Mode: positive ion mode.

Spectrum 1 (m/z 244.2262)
59.0645 (3), 82.9998 (2), 100.0768 (30, C5H10NO+), 101.0104 (2), 124.0231 (3), 143.0160 (2), 143.0566 (7), 151.1470 (2, C11H19+ (C3H11NO2 lost)), 163.1493 (2, C12H19+ (C2H11NO2 lost)), 184.0798 (2), 209.1516 (2), 226.1803 (2), 226.2163 (11, C14H28NO+ (H2O lost)), 226.2551 (1), 227.1341 (3), 227.1647 (5), 227.2009 (3, C14H27O2+ (NH3 lost)), 244.2273 (100, C14H30NO2+ (precursor))
Annotation: Ion C14H30NO2+, likely [M+H]+ of C14H29NO2; structure open. Eluted at 39 s.
Chance of each structure for C14H29NO2 [M+H]+: 15% 12-hydroxy-N,N-dimethyldodecanamide, CN(C)C(=O)CCCCCCCCCCCO; 85% other

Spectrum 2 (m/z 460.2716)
69.0358 (1), 107.0871 (2), 119.0862 (45, C9H11+), 129.0517 (1), 133.0663 (1), 135.0806 (14, C9H11O+), 147.0649 (2), 195.0381 (1), 196.0385 (1), 281.1373 (7, C15H21O5+), 295.1195 (2), 341.1538 (1), 367.1287 (1), 397.2014 (1), 415.2121 (57, C24H31O6+ (C2H7N lost)), 425.2929 (1), 460.2696 (100, C26H38NO6+ (precursor))
Annotation: Best ion formula, uncertain: C26H38NO6+. Eluted at 38 s.

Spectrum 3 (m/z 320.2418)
67.0567 (3), 89.0607 (20, C4H9O2+), 113.0615 (4), 116.9690 (2), 123.1168 (5, C9H15+), 133.0853 (19, C6H13O3+), 151.0955 (4, C6H15O4+), 177.1122 (11, C8H17O4+), 195.0364 (5), 195.1221 (100, C8H19O5+), 197.0926 (3), 237.1604 (3), 243.1608 (5, C13H23O4+ (C3H11NO lost)), 252.9812 (3), 260.9582 (2), 268.9728 (2), 303.2184 (15, C16H31O5+ (NH3 lost)), 320.2423 (34, C16H34NO5+ (precursor))
Annotation: Ion C16H34NO5+, likely [M+NH4]+ of C16H30O5; structure open. Eluted at 34 s.
Chance of each structure for C16H30O5 [M+NH4]+: 17% 2-[2-[2-(2-octa-2,7-dienoxyethoxy)ethoxy]ethoxy]ethanol, C=CCCCC=CCOCCOCCOCCOCCO; 4% OCCOCCOCCOCCOC1CCC=CCCC1 (in silico); 79% other

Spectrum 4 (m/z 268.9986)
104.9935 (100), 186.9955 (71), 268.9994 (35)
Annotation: Reads as salt cluster ion (C6H9O6Na4+). Eluted at 22 s.

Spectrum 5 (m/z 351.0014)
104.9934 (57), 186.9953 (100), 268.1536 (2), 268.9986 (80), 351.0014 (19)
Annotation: Reads as salt cluster ion (C8H12O8Na5+). Eluted at 22 s.

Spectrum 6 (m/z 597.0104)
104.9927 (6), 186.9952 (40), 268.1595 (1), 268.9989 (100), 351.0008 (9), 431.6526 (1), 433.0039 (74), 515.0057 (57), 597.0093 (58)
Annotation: Reads as salt cluster ion (C14H21O14Na8+). Eluted at 23 s.

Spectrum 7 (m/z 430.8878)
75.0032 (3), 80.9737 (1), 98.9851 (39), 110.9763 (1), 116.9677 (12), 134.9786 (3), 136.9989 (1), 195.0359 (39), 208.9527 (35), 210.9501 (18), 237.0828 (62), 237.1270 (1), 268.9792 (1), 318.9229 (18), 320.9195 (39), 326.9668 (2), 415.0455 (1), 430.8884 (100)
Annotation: Reads as inorganic or metal-containing ion. Eluted at 46 s.

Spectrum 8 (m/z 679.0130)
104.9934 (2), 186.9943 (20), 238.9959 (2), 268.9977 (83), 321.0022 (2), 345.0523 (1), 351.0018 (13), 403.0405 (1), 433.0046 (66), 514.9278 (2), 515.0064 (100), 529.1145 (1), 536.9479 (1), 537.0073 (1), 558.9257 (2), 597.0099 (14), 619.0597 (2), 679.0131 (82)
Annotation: Reads as salt cluster ion (C16H24O16Na9+). Eluted at 23 s.

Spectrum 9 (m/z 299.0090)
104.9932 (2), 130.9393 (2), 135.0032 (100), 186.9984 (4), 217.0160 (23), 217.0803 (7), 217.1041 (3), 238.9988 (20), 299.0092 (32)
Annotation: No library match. Candidate ion formulas, none certain: C7H12N2O7PS+ (79% of fragment height). Eluted at 22 s.

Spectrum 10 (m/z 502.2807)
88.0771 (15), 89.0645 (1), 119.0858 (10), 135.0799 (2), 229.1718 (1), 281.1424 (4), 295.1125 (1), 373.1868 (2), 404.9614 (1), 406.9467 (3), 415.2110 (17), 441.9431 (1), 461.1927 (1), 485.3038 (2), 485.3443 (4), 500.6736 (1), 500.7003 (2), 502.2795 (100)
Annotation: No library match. No confident formula. Small ions: 119.0858 C9H11+, 88.0771 C4H10NO+. Eluted at 38 s.

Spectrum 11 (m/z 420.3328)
89.0607 (7), 95.0865 (6, C7H11+), 107.0863 (5, C8H11+), 119.0842 (4, C9H11+), 121.1009 (10, C9H13+), 133.0858 (8), 135.1168 (43, C10H15+), 149.1322 (6, C11H17+), 151.0965 (11, C6H15O4+), 153.1256 (8), 177.1104 (6), 191.1790 (51, C14H23+), 195.1224 (90, C8H19O5+), 209.1887 (8, C14H25O+), 253.2157 (4), 268.9792 (4), 385.2960 (6, C22H41O5+ (H2O + NH3 lost)), 420.3319 (100, C22H46NO6+ (precursor))
Annotation: Ion C22H46NO6+, likely [M+NH4]+ of C22H42O6; structure open. Eluted at 45 s.

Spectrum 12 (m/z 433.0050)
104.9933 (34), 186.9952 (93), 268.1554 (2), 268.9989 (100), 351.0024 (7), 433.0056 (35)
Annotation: Reads as salt cluster ion (C10H15O10Na6+). Eluted at 22 s.

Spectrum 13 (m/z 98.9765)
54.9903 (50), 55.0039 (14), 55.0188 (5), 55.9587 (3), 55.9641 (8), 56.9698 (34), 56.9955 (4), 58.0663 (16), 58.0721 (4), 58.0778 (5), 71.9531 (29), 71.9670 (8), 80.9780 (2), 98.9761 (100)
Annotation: Reads as inorganic or metal-containing ion. Eluted at 44 s.

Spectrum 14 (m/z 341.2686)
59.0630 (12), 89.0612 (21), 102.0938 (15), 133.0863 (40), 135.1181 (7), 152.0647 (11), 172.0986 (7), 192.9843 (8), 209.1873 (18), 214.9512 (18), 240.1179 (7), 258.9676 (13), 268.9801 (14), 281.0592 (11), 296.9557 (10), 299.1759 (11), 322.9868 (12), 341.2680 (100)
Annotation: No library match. No confident formula. Small ions: 135.1181 C10H15+, 89.0612 C4H9O2+. Commonly read as 89.0612 (polyethylene glycol unit), though other structures fit. Eluted at 47 s.

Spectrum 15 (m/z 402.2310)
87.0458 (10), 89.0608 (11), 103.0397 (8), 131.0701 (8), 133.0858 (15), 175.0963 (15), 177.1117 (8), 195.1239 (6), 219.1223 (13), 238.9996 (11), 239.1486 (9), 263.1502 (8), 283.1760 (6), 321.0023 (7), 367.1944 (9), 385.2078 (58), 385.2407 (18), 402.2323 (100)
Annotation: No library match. No confident formula. Mass differences fit NH3 to 385.2078, H2O + NH3 to 367.1944. Small ions: 89.0608 C4H9O2+. Commonly read as 89.0608 (polyethylene glycol unit), though other structures fit. Eluted at 21 s.

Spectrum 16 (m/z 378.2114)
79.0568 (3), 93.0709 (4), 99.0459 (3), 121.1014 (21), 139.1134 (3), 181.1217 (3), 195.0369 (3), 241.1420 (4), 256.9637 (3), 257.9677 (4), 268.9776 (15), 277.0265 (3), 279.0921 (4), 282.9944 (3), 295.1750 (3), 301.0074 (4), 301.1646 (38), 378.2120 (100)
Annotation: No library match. No confident formula. Small ions: 139.1134 C9H15O+, 121.1014 C9H13+, 93.0709 C7H9+. Eluted at 32 s.

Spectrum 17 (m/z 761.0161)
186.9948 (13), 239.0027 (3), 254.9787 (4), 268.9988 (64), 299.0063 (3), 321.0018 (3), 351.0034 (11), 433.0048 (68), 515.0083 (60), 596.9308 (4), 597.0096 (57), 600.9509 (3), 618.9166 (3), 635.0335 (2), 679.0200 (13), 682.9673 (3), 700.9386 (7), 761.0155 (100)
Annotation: Reads as salt cluster ion (C18H27O18Na10+). Eluted at 23 s.

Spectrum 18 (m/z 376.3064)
89.0609 (9), 93.0710 (6, C7H9+), 95.0864 (13, C7H11+), 107.0864 (12, C8H11+), 109.1016 (10, C8H13+), 119.0859 (7, C9H11+), 121.1014 (18, C9H13+), 125.0963 (6, C8H13O+), 133.0864 (19), 135.1170 (90, C10H15+), 149.1327 (12, C11H17+), 151.0967 (78, C6H15O4+), 153.1275 (25, C10H17O+), 191.1796 (100, C14H23+), 209.1894 (15), 253.2170 (6), 341.2686 (33, C20H37O4+ (H2O + NH3 lost)), 376.3064 (61, C20H42NO5+ (precursor))
Annotation: Best ion formula, uncertain: C20H42NO5+. Eluted at 45 s.

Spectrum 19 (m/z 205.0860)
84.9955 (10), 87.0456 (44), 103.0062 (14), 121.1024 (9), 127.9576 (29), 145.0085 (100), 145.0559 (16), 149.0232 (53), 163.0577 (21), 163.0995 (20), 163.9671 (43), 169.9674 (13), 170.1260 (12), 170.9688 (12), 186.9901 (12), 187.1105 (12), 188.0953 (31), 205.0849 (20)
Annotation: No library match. No confident formula. Mass differences fit C4H8 to 149.0232. Small ions: 121.1024 C9H13+, 87.0456 C4H7O2+. Eluted at 12 s.

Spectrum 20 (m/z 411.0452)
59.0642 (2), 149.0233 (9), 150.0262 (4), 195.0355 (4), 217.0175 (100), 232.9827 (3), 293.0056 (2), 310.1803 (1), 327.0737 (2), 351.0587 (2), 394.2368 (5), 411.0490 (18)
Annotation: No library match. Candidate ion formulas, none certain: C16H15N2O9S+ (83% of fragment height). Eluted at 18 s.

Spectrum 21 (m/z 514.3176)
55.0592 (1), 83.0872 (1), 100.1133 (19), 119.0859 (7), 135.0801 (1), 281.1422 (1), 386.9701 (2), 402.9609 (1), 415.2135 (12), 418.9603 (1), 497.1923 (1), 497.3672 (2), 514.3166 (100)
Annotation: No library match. Candidate ion formulas, none certain: C30H44NO6+ (65% of fragment height); C27H48NO6S+ (65% of fragment height). Small ions: 119.0859 C9H11+, 100.1133 C6H14N+. Eluted at 39 s.

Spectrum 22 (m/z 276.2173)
67.0564 (8), 81.0718 (2), 89.0618 (27), 107.0727 (1), 109.1022 (4), 133.0860 (20), 151.0481 (1), 151.0967 (100, C6H15O4+), 193.0673 (1), 193.1106 (1), 199.1079 (3), 217.0157 (2), 234.1273 (2), 241.1821 (1), 257.9641 (2), 259.1504 (1), 259.1911 (13, C14H27O4+ (NH3 lost)), 276.2177 (27, C14H30NO4+ (precursor))
Annotation: Best ion formula, uncertain: C14H30NO4+. Eluted at 37 s.
Chance of each structure for C14H26O4 [M+NH4]+: 17% 2-[2-(2-octa-2,7-dienoxyethoxy)ethoxy]ethanol, C=CCCCC=CCOCCOCCOCCO; 83% other

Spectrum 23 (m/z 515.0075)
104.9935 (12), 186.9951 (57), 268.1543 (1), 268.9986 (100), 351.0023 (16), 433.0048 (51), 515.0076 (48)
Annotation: Reads as salt cluster ion (C12H18O12Na7+). Eluted at 22 s.

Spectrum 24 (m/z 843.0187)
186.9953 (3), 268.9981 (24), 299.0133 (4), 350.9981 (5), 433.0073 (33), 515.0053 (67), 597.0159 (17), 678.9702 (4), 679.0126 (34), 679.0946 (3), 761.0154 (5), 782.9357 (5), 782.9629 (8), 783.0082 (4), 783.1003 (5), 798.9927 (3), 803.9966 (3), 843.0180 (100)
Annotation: Reads as salt cluster ion (C20H30O20Na11+). Eluted at 23 s.

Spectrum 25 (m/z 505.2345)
59.0646 (2), 69.0478 (14), 69.0681 (1), 94.0656 (1, C6H8N+), 106.0677 (1), 116.9685 (1), 132.0447 (1, C8H6NO+), 195.0353 (3), 311.2073 (2), 318.1617 (12, C20H20N3O+), 344.1400 (16, C21H18N3O2+), 385.2109 (1), 422.2191 (1), 425.3961 (1), 427.0123 (1), 437.1975 (28, C27H25N4O2+ (C3H4N2 lost)), 470.3540 (1), 505.2339 (100, C30H29N6O2+ (precursor))
Annotation: Best ion formula, uncertain: C30H29N6O2+. Eluted at 36 s.
Chance of each structure for C30H28N6O2 [M+H]+: 40% O=C(C=Cc1ccc(C=CC(=O)Nc2ccc(C3=NCCN3)cc2)cc1)Nc1ccc(C2=NCCN2)cc1; 60% other

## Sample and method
Organism: Homo sapiens
Study design: Lipidomics of subcutaneous white adipose tissue biopsies from patients carrying different hormone-sensitive lipase (HSL) variants. The design compares wild type, heterozygous and knockout HSL carriers.
Run type: standard
Dataset: Metabolomics Workbench ST000662 - GNPS - Lipidomics of hormone-sensitive lipase variants
Keywords: Metabolomics Workbench, ST000662, MS analysis
